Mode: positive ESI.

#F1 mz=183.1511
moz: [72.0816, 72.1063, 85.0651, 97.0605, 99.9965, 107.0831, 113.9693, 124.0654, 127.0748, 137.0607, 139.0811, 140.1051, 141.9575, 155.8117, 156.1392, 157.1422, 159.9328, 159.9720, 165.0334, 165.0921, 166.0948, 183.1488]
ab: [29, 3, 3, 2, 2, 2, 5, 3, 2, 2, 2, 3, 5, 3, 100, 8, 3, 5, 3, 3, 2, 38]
ann: ["C4H10N+", null, null, null, null, null, null, null, null, null, null, null, null, null, "C9H18NO+ loss of HCN", null, null, null, null, null, null, "C10H19N2O+ (precursor)"]
What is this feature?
Ion C10H19N2O+, likely [M+H]+ of C10H18N2O; structure open. This scan alone may not settle the call. (p = 0.84). RT 2.5 min.

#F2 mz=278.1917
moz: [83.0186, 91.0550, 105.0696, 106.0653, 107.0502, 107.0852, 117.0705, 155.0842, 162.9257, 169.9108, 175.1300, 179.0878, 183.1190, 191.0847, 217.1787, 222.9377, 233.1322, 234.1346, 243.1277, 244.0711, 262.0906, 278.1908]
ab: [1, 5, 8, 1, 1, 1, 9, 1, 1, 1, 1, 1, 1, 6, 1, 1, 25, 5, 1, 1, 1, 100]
ann: [null, "C7H7+", "C8H9+", null, null, null, "C9H9+", "C12H11+", null, null, null, null, null, "C15H11+ loss of C5H13N", null, null, "C18H17+ loss of C2H7N", null, null, null, null, "C20H24N+ (precursor)"]
What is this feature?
Tentative composition C20H24N+. This scan alone may not settle the call. (p = 0.76). RT 2.9 min.

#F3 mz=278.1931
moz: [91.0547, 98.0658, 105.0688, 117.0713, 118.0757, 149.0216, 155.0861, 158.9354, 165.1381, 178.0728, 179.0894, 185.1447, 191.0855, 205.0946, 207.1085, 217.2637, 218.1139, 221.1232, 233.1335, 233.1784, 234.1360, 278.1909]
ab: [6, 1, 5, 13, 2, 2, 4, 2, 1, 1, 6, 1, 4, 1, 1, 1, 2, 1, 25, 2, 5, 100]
ann: ["C7H7+", null, "C8H9+", "C9H9+", null, null, "C12H11+", null, null, null, null, null, "C15H11+ loss of C5H13N", null, null, null, null, null, "C18H17+ loss of C2H7N", null, null, "C20H24N+ (precursor)"]
What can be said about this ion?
Tentative composition C20H24N+. This scan alone may not settle the call. (p = 0.74). RT 3.1 min.

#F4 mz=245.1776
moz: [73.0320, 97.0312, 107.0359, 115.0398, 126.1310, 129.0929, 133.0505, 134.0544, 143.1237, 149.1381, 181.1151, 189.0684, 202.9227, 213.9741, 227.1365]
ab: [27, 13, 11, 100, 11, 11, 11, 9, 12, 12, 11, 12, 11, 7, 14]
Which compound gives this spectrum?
Tentative composition C13H25O4+. This scan alone may not settle the call. Some main peaks are unassigned, so the spectrum may be mixed. RT 3.9 min.

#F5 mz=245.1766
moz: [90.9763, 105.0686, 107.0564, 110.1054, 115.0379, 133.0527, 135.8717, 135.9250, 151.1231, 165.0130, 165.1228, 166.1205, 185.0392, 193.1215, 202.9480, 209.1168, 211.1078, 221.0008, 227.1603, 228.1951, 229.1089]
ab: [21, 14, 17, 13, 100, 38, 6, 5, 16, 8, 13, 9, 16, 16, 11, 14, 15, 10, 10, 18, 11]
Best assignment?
The ion is C13H25O4+. This scan alone may not settle the call. RT 3.9 min.

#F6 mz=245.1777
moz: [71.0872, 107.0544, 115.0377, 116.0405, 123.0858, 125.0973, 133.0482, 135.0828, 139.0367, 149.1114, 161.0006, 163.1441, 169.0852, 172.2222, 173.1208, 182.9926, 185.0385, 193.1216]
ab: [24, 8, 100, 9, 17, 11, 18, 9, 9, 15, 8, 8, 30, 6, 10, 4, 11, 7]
ann: ["C5H11+", null, "C5H7O3+", null, null, "C8H13O+", "C5H9O4+", null, null, null, null, null, null, null, null, null, null, "C12H17O2+ loss of CH8O2"]
Identity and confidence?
Ion C13H25O4+, likely [M+H]+ of C13H24O4; structure open. This scan alone may not settle the call. (p = 0.85). RT 3.9 min.

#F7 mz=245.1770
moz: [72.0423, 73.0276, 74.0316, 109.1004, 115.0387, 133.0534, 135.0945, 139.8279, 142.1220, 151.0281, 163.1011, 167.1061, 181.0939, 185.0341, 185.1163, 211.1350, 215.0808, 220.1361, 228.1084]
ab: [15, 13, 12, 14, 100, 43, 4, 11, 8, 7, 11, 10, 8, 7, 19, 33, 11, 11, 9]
ann: [null, "C3H5O2+", null, "C8H13+", "C5H7O3+", null, null, null, null, null, null, "C10H15O2+ loss of C3H10O2", null, null, "C10H17O3+ loss of C3H8O", null, null, null, null]
Annotation?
Tentative composition C13H25O4+. This scan alone may not settle the call. (p = 0.81). RT 3.9 min.

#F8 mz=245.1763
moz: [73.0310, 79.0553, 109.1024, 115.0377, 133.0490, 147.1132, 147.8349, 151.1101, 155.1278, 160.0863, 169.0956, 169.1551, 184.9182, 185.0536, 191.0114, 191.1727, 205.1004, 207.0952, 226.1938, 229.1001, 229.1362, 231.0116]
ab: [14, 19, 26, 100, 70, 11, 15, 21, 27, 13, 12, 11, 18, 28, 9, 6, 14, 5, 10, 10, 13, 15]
ann: [null, "C6H7+", "C8H13+", "C5H7O3+", "C5H9O4+", null, null, "C10H15O+ loss of C3H10O3", null, null, null, null, null, null, null, null, null, null, null, null, null, null]
What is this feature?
Ion C13H25O4+, likely [M+H]+ of C13H24O4; structure open. This scan alone may not settle the call. (p = 0.89). RT 3.9 min.

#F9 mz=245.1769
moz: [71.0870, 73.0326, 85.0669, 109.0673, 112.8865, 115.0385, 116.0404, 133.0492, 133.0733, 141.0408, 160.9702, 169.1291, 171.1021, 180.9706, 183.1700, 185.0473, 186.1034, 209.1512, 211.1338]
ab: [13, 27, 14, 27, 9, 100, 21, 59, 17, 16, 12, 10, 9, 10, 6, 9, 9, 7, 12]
ann: ["C5H11+", null, null, null, null, "C5H7O3+", null, "C5H9O4+", null, null, null, null, "C9H15O3+ loss of C4H10O", null, null, null, null, "C13H21O2+ loss of 2 H2O", "C12H19O3+ loss of CH6O"]
Annotation?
Ion C13H25O4+, likely [M+H]+ of C13H24O4; structure open. This scan alone may not settle the call. (p = 0.81). RT 3.9 min.

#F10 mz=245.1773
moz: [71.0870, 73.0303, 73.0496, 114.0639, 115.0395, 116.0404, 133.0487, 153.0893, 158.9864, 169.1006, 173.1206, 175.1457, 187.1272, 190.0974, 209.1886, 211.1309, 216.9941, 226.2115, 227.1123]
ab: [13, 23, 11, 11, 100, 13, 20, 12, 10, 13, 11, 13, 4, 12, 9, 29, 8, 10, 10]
ann: ["C5H11+", null, null, null, "C5H7O3+", null, "C5H9O4+", null, null, null, null, null, null, null, null, "C12H19O3+ loss of CH6O", null, null, null]
Annotation?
Ion C13H25O4+, likely [M+H]+ of C13H24O4; structure open. This scan alone may not settle the call. (p = 0.80). RT 4.0 min.

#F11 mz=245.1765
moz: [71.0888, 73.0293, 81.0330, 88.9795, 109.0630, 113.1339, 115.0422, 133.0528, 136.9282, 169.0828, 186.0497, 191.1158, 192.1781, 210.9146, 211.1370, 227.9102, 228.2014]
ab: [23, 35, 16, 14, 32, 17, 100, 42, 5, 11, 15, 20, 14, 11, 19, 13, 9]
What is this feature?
The ion is C13H25O4+. This scan alone may not settle the call. Some main peaks are unassigned, so the spectrum may be mixed. RT 4.0 min.

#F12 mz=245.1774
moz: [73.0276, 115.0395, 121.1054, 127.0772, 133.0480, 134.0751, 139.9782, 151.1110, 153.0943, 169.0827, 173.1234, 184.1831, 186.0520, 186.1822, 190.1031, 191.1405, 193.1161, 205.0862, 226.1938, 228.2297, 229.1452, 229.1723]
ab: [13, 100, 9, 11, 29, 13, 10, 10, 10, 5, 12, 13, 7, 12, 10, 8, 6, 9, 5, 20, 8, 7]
ann: ["C3H5O2+", "C5H7O3+", null, null, "C5H9O4+", null, null, "C10H15O+ loss of C3H10O3", null, null, null, null, null, null, null, "C13H19O+ loss of 3 H2O", null, null, null, null, "C12H21O4+ loss of CH4", null]
Identity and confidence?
Ion C13H25O4+, likely [M+H]+ of C13H24O4; structure open. This scan alone may not settle the call. (p = 0.88). RT 4.0 min.

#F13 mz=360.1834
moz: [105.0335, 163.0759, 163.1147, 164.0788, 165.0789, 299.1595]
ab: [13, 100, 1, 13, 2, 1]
ann: ["C7H5O+", "C10H11O2+", null, null, null, null]
Which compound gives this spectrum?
Tentatively Di(propylene glycol) dibenzoate, CC(COCC(C)OC(=O)c1ccccc1)OC(=O)c1ccccc1 (C20H22O5, [M+NH4]+). Class: Benzene and substituted derivatives. (p = 0.63). RT 4.2 min.
Candidates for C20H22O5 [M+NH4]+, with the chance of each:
  Di(propylene glycol) dibenzoate, CC(COCC(C)OC(=O)c1ccccc1)OC(=O)c1ccccc1, p=63%
  2-(2-benzoyloxypropoxy)propyl benzoate, CC(COC(=O)c1ccccc1)OCC(C)OC(=O)c1ccccc1, p=14%
  2-(1-benzoyloxypropan-2-yloxy)propyl benzoate, CC(COC(=O)c1ccccc1)OC(C)COC(=O)c1ccccc1, p=6%
  3-(3-benzoyloxypropoxy)propyl benzoate, O=C(OCCCOCCCOC(=O)c1ccccc1)c1ccccc1, p=4%
  something else, p=13%

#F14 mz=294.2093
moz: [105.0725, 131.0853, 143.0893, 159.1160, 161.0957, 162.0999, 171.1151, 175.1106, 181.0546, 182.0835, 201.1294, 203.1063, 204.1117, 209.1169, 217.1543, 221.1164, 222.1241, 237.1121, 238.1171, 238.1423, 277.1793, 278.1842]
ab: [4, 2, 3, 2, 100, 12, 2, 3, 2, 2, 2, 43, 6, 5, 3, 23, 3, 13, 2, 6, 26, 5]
ann: [null, null, null, null, "C11H13O+", null, null, null, null, null, null, null, null, "C12H17O3+ loss of C5H11N", null, "C13H17O3+ loss of C4H11N", null, null, null, "C13H20NO3+ loss of C4H8", "C17H25O3+ loss of NH3", null]
Which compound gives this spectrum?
Tentative composition C17H28NO3+. This ion alone may not settle the call. (p = 0.61). RT 4.2 min.

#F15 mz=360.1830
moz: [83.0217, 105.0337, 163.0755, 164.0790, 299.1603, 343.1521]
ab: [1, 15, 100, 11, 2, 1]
ann: [null, "C7H5O+", "C10H11O2+", null, null, null]
Best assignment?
Tentatively Di(propylene glycol) dibenzoate, CC(COCC(C)OC(=O)c1ccccc1)OC(=O)c1ccccc1 (C20H22O5, [M+NH4]+). (p = 0.63). RT 4.2 min.
Candidates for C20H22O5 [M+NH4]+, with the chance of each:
  Di(propylene glycol) dibenzoate, CC(COCC(C)OC(=O)c1ccccc1)OC(=O)c1ccccc1, p=63%
  2-(2-benzoyloxypropoxy)propyl benzoate, CC(COC(=O)c1ccccc1)OCC(C)OC(=O)c1ccccc1, p=14%
  2-(1-benzoyloxypropan-2-yloxy)propyl benzoate, CC(COC(=O)c1ccccc1)OC(C)COC(=O)c1ccccc1, p=6%
  3-(3-benzoyloxypropoxy)propyl benzoate, O=C(OCCCOCCCOC(=O)c1ccccc1)c1ccccc1, p=4%
  something else, p=13%

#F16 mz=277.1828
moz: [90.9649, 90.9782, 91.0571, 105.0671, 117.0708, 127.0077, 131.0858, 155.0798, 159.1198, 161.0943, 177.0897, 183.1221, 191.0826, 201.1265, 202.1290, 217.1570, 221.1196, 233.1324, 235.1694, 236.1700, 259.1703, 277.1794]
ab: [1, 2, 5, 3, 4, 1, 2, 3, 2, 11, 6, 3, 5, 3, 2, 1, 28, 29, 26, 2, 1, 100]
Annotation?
The ion is C17H25O3+. This scan alone may not settle the call. RT 4.2 min.

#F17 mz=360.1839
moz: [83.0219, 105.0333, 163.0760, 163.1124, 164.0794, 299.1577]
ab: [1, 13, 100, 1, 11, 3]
ann: [null, "C7H5O+", "C10H11O2+", null, null, null]
Identity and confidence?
Tentatively Di(propylene glycol) dibenzoate, CC(COCC(C)OC(=O)c1ccccc1)OC(=O)c1ccccc1 (C20H22O5, [M+NH4]+). (p = 0.63). RT 4.2 min.
Candidates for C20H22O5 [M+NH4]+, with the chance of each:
  Di(propylene glycol) dibenzoate, CC(COCC(C)OC(=O)c1ccccc1)OC(=O)c1ccccc1, p=63%
  2-(2-benzoyloxypropoxy)propyl benzoate, CC(COC(=O)c1ccccc1)OCC(C)OC(=O)c1ccccc1, p=14%
  2-(1-benzoyloxypropan-2-yloxy)propyl benzoate, CC(COC(=O)c1ccccc1)OC(C)COC(=O)c1ccccc1, p=6%
  3-(3-benzoyloxypropoxy)propyl benzoate, O=C(OCCCOCCCOC(=O)c1ccccc1)c1ccccc1, p=4%
  something else, p=13%

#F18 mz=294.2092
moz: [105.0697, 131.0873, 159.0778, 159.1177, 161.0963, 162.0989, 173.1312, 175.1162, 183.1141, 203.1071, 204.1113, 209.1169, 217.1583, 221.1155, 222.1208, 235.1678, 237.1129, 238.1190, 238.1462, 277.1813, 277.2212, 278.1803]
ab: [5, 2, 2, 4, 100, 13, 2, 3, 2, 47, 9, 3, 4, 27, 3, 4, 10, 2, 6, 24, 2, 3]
ann: ["C8H9+", null, null, "C12H15+", "C11H13O+", null, null, null, null, null, null, null, null, "C13H17O3+ loss of C4H11N", null, null, null, null, null, "C17H25O3+ loss of NH3", null, null]
Annotation?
Ion C17H28NO3+, likely [M+NH4]+ of C17H24O3; structure open. (p = 0.84). RT 4.3 min.

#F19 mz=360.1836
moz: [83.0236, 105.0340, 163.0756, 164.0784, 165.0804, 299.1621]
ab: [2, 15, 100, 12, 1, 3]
ann: [null, "C7H5O+", "C10H11O2+", null, null, null]
Best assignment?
Tentatively Di(propylene glycol) dibenzoate, CC(COCC(C)OC(=O)c1ccccc1)OC(=O)c1ccccc1 (C20H22O5, [M+NH4]+). Class: Benzene and substituted derivatives. (p = 0.63). RT 4.3 min.
Candidates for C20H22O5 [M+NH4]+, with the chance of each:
  Di(propylene glycol) dibenzoate, CC(COCC(C)OC(=O)c1ccccc1)OC(=O)c1ccccc1, p=63%
  2-(2-benzoyloxypropoxy)propyl benzoate, CC(COC(=O)c1ccccc1)OCC(C)OC(=O)c1ccccc1, p=14%
  2-(1-benzoyloxypropan-2-yloxy)propyl benzoate, CC(COC(=O)c1ccccc1)OC(C)COC(=O)c1ccccc1, p=6%
  3-(3-benzoyloxypropoxy)propyl benzoate, O=C(OCCCOCCCOC(=O)c1ccccc1)c1ccccc1, p=4%
  something else, p=13%

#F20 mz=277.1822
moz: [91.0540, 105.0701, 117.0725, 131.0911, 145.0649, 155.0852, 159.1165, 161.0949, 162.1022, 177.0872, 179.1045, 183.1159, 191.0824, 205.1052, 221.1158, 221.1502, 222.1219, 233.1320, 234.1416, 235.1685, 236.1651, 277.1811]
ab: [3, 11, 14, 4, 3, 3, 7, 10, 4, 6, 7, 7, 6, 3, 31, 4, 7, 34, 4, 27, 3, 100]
ann: ["C7H7+", "C8H9+", null, null, "C10H9O+", null, "C12H15+", "C11H13O+", null, null, "C11H15O2+ loss of C6H10O", "C14H15+ loss of C3H10O3", null, null, "C13H17O3+ loss of C4H8", null, null, null, null, "C15H23O2+ loss of C2H2O", null, "C17H25O3+ (precursor)"]
What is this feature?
Ion C17H25O3+, likely [M+H]+ of C17H24O3; structure open. (p = 0.87). RT 4.3 min.

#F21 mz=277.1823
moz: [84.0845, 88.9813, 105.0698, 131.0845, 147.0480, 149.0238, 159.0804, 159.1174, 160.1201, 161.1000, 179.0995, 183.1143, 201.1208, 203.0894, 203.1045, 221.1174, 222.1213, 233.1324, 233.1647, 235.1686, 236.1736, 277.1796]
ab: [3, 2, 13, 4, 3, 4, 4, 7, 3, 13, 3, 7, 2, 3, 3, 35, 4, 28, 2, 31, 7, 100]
ann: [null, null, "C8H9+", "C10H11+", null, "C8H5O3+", "C11H11O+", "C12H15+", null, null, null, "C14H15+ loss of C3H10O3", null, null, "C13H15O2+ loss of C4H10O", "C13H17O3+ loss of C4H8", null, null, null, "C15H23O2+ loss of C2H2O", null, "C17H25O3+ (precursor)"]
Identity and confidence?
Ion C17H25O3+, likely [M+H]+ of C17H24O3; structure open. This scan alone may not settle the call. (p = 0.80). RT 4.3 min.
Candidates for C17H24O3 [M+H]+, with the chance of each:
  (2,6-ditert-butyl-4-formylphenyl) acetate, CC(=O)Oc1c(C(C)(C)C)cc(C=O)cc1C(C)(C)C, p=7%
  1-(3,5-ditert-butyl-4-hydroxyphenyl)propane-1,2-dione, CC(=O)C(=O)c1cc(C(C)(C)C)c(O)c(C(C)(C)C)c1, p=5%
  something else, p=88%

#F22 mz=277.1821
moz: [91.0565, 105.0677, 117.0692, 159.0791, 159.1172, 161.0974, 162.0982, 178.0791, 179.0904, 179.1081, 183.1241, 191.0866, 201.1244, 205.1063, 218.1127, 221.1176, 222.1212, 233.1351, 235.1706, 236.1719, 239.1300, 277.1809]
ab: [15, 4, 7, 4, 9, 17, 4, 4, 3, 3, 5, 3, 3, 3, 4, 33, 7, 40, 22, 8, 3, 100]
ann: [null, "C8H9+", "C9H9+", "C11H11O+", "C12H15+", "C11H13O+", null, null, null, "C11H15O2+ loss of C6H10O", null, null, null, null, null, "C13H17O3+ loss of C4H8", null, null, "C15H23O2+ loss of C2H2O", null, null, "C17H25O3+ (precursor)"]
Identity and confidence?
Ion C17H25O3+, likely [M+H]+ of C17H24O3; structure open. This scan alone may not settle the call. (p = 0.78). RT 4.3 min.
Candidates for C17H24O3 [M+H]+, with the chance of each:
  (2,6-ditert-butyl-4-formylphenyl) acetate, CC(=O)Oc1c(C(C)(C)C)cc(C=O)cc1C(C)(C)C, p=7%
  1-(3,5-ditert-butyl-4-hydroxyphenyl)propane-1,2-dione, CC(=O)C(=O)c1cc(C(C)(C)C)c(O)c(C(C)(C)C)c1, p=5%
  something else, p=88%

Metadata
Source given for the study: eudicotyledons
Mass spectrometer: Maxis II q-TOF
Preparation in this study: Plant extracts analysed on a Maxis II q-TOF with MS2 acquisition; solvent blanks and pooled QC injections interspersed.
Material: stem
Dataset: Various plant parts
